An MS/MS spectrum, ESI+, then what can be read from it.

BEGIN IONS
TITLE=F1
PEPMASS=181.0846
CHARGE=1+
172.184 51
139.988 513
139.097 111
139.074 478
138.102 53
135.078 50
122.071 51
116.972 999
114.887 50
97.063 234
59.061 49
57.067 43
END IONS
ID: Neutral losses: C2H2O to 139.074. Small ions: 122.071 C6H8N3+. tR 628 s.

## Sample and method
Source: Homo sapiens
Acquired on: Q Exactive
Preparation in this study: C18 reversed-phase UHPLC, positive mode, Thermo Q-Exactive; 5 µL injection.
Time: 16:00
Method: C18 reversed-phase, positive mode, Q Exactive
Dataset: SEED - - part 1 Jan 2018
